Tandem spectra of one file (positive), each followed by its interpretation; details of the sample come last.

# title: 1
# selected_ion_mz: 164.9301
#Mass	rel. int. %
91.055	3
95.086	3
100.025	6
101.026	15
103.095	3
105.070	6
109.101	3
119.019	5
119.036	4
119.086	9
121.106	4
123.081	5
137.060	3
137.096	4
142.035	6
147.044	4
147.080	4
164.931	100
No confident match or formula. Retention time: 0.7 min.

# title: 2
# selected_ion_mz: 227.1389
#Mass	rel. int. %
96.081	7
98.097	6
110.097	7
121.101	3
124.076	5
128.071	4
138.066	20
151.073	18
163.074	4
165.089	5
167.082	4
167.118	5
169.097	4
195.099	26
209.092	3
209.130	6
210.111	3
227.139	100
Precursor loses H2O to 209.130, C2H4O2 to 167.118, C5H7NO3 to 98.097. Assigned ions: 209.130 C11H17N2O2+, 110.097 C7H12N+, 98.097 C6H12N+, 96.081 C6H10N+. Ion formula probably C11H19N2O3+. Retention time: 1.4 min.

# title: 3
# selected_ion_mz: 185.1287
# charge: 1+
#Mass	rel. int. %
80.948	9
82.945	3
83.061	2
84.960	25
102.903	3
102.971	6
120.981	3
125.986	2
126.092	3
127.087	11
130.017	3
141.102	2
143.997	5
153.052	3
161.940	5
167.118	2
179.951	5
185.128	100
Ion formula probably C9H17N2O2+. The call may need more than this one scan. Retention time: 0.8 min.

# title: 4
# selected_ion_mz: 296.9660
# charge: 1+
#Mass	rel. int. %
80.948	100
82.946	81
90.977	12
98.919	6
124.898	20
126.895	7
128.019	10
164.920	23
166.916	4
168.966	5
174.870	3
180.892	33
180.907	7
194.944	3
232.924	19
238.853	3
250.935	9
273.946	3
Reads as inorganic or metal-containing ion. Retention time: 0.7 min.

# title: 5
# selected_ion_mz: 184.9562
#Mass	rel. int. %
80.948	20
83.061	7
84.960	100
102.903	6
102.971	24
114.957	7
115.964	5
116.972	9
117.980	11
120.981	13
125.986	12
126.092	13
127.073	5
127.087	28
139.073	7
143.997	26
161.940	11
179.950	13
Reads as inorganic or metal-containing ion. Retention time: 0.8 min.

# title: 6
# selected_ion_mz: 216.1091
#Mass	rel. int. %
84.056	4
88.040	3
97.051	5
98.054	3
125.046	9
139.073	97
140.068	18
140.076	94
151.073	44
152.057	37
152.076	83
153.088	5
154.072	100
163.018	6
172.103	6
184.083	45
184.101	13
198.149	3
Precursor loses CH4O to 184.083. Fragment formulas: 184.083 C6H10N5O2+, 154.072 C5H8N5O+, 152.057 C5H6N5O+. C7H14N5O3+; most likely C7H13N5O3 as [M+H]+. No structure assigned. Retention time: 1.4 min.

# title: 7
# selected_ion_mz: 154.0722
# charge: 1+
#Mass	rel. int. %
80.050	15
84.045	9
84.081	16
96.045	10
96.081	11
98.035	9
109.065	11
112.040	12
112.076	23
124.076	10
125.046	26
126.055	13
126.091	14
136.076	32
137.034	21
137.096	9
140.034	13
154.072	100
Ion formula probably C5H8N5O+. Possibly formed in the source. Retention time: 1.4 min.

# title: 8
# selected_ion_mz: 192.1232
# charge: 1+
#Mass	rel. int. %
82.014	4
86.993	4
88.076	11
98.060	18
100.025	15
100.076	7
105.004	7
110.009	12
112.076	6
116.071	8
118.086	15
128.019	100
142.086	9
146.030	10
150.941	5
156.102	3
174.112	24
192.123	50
Precursor loses H2O to 174.112. Peaks explained: 174.112 C8H16NO3+, 142.086 C7H12NO2+, 118.086 C5H12NO2+, 116.071 C5H10NO2+, 98.060 C5H8NO+, 88.076 C4H10NO+. Ion formula probably C8H18NO4+. Some main peaks are unassigned, so the spectrum may be mixed. Retention time: 0.7 min.

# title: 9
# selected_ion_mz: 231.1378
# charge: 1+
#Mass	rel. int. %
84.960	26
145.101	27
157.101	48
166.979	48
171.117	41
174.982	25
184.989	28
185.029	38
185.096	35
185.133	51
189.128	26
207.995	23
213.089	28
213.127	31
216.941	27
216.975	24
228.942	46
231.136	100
Precursor loses H2O to 213.127, CH2O2 to 185.133, C2H6O to 185.096, C2H4O2 to 171.117. By mass alone: 157.101 C12H13+, 145.101 C11H13+. Retention time: 0.6 min.

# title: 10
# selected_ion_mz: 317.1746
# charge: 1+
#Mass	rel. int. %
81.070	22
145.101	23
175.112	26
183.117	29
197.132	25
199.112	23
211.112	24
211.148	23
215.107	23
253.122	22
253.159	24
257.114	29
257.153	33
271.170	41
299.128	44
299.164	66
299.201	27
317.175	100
Precursor loses H2O to 299.164, CH2O2 to 271.170, CH2O2 + H2O to 253.159. Fragments: 299.164 C19H23O3+, 271.170 C18H23O2+, 211.112 C15H15O+, 197.132 C15H17+, 183.117 C14H15+, 175.112 C12H15O+. C19H25O4+; most likely C19H24O4 as [M+H]+. No structure assigned. Retention time: 0.6 min.

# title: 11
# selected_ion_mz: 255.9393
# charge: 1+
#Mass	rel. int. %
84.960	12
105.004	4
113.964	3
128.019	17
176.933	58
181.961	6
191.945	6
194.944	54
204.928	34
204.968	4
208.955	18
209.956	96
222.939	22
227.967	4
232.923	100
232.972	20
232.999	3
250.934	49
Reads as inorganic or metal-containing ion. Retention time: 0.7 min.

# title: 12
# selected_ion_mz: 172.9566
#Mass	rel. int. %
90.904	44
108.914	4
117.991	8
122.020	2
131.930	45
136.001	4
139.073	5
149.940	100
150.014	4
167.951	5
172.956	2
Reads as inorganic or metal-containing ion. Retention time: 0.8 min.

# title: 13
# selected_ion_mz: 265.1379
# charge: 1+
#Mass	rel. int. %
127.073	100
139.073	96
C7H13N12+; most likely C7H12N12 as [M+H]+. No structure assigned. Retention time: 1.1 min.
Possible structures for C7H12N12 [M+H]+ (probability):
  Nc1nc(N)nc(NCNc2nc(N)nc(N)n2)n1, p=56%
  not listed, p=44%

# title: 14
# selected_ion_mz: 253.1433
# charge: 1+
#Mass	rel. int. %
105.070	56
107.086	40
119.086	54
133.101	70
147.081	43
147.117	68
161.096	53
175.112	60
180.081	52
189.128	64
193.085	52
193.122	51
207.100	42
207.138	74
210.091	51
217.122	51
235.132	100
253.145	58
Precursor loses 2 H2O to 217.122, CH2O2 to 207.138, C2H4O2 to 193.122, CH2O2 + H2O to 189.128. Fragment formulas: 207.138 C13H19O2+, 189.128 C13H17O+, 147.117 C11H15+, 133.101 C10H13+. C14H21O4+; most likely C14H20O4 as [M+H]+. No structure assigned. Retention time: 0.6 min.

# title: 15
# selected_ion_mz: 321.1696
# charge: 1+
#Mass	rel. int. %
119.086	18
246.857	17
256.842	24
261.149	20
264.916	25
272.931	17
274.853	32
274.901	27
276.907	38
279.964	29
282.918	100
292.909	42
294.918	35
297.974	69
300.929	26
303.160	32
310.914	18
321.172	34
Precursor loses H2O to 303.160, C2H4O2 to 261.149. Fragments: 303.160 C18H23O4+, 261.149 C16H21O3+. Ion formula probably C18H25O5+. Some main peaks are unassigned, so the spectrum may be mixed. Retention time: 0.6 min.

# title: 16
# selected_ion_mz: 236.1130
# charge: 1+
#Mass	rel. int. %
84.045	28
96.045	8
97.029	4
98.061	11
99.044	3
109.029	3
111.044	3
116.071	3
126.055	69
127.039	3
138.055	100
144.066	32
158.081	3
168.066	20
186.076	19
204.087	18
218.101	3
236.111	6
Precursor loses CH4O to 204.087. Peaks explained: 186.076 C8H12NO4+, 168.066 C8H10NO3+, 144.066 C6H10NO3+, 138.055 C7H8NO2+, 126.055 C6H8NO2+, 84.045 C4H6NO+. Likely Methyl 2-acetamido-2-deoxy-glucopyranoside, COC1OC(CO)C(O)C(O)C1NC(C)=O or a close isomer (C9H17NO6, [M+H]+). Likely class: Organooxygen compounds. Retention time: 1.0 min.

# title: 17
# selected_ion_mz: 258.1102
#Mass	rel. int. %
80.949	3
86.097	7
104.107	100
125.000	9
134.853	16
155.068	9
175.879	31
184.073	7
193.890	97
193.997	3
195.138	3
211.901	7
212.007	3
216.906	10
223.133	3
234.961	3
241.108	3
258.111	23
Fragments: 184.073 C5H15NO4P+, 125.000 C2H6O4P+, 104.107 C5H14NO+, 86.097 C5H12N+. The ion is C8H21NO6P+. Some main peaks are unassigned, so the spectrum may be mixed. Retention time: 0.7 min.

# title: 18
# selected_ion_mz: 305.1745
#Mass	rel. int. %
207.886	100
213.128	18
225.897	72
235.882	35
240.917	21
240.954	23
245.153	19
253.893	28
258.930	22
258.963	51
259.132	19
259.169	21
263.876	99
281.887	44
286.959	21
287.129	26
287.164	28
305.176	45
Precursor loses H2O to 287.164, CH2O2 to 259.169, C2H6O to 259.132, C2H4O2 to 245.153. The ion is C18H25O4+. A better scan would help confirm this. Some main peaks are unassigned, so the spectrum may be mixed. Retention time: 0.6 min.

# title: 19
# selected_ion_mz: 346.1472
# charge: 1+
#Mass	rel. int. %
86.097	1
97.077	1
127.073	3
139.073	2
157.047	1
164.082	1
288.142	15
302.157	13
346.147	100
Precursor loses CO2 to 302.157. C13H25NNaO8+; most likely C13H25NO8 as [M+Na]+. No structure assigned. Another ion of the same compound would help confirm this. Retention time: 1.3 min.

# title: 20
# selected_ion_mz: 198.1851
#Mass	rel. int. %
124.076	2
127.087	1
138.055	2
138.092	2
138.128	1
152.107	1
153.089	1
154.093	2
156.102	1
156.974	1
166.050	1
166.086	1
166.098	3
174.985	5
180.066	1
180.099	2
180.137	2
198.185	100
Ion formula probably C12H24NO+. The call may need more than this one scan. Retention time: 1.4 min.

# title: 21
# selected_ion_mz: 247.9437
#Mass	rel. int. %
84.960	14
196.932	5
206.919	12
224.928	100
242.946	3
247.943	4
Reads as inorganic or metal-containing ion. Retention time: 0.7 min.

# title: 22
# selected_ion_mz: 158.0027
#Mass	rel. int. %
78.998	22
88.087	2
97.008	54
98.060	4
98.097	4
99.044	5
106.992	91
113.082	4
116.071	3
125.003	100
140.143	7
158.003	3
No annotation. Retention time: 1.4 min.

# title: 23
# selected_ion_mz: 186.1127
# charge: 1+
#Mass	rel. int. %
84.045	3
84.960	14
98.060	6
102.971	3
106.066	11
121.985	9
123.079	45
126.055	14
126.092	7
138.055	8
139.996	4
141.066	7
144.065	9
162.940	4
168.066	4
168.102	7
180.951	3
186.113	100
Precursor loses H2O to 168.102, C3H6 to 144.065, C2H4O2 to 126.092. Main product ions: 168.102 C9H14NO2+, 144.065 C6H10NO3+, 138.055 C7H8NO2+, 126.092 C7H12NO+, 126.055 C6H8NO2+, 106.066 C7H8N+. Ion formula probably C9H16NO3+. Retention time: 0.8 min.

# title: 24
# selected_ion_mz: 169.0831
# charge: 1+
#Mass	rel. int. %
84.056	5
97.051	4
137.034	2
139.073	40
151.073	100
Precursor loses H2O to 151.073, CH2O to 139.073. Ion formula probably C5H9N6O+. Retention time: 1.4 min.

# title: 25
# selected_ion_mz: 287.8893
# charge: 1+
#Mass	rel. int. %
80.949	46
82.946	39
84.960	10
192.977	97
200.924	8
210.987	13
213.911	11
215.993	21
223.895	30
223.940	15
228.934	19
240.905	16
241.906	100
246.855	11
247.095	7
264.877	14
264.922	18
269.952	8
Reads as inorganic or metal-containing ion. Retention time: 0.7 min.

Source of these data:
Source given for the study: environmental samples
MS platform: Q Exactive
Preparation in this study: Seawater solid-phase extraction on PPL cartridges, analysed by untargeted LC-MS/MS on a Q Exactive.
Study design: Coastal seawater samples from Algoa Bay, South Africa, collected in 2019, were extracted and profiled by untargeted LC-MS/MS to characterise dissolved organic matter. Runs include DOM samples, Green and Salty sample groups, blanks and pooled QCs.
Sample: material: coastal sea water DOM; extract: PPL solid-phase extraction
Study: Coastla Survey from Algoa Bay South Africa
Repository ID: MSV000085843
